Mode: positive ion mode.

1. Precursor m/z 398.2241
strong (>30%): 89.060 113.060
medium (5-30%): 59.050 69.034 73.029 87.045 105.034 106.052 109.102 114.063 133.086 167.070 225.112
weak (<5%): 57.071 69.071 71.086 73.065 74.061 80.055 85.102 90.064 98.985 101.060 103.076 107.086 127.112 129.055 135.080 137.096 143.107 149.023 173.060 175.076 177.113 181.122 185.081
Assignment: Low-mass fragments fit 89.060 C4H9O2+, 87.045 C4H7O2+, 73.029 C3H5O2+, 59.050 C3H7O+. Often a marker: 89.060 (polyethylene glycol unit); isomers are possible. tR 13.0 min.

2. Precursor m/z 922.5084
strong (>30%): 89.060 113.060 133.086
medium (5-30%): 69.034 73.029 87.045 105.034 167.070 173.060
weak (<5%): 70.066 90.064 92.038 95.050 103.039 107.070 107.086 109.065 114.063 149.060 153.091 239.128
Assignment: Low-mass fragments fit 89.060 C4H9O2+, 87.045 C4H7O2+, 73.029 C3H5O2+. Often a marker: 89.060 (polyethylene glycol unit); isomers are possible. tR 13.0 min.

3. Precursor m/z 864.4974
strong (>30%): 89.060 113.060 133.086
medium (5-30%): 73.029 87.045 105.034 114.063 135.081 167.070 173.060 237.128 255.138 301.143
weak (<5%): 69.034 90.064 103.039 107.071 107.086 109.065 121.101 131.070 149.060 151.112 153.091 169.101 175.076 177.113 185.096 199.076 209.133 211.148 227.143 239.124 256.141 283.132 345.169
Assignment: Low-mass fragments fit 89.060 C4H9O2+, 87.045 C4H7O2+, 73.029 C3H5O2+. Often a marker: 89.060 (polyethylene glycol unit); isomers are possible. tR 13.0 min.

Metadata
Species: Theonella swinhoei
Instrument: Q Exactive
Strain: yellow chemotype
Study: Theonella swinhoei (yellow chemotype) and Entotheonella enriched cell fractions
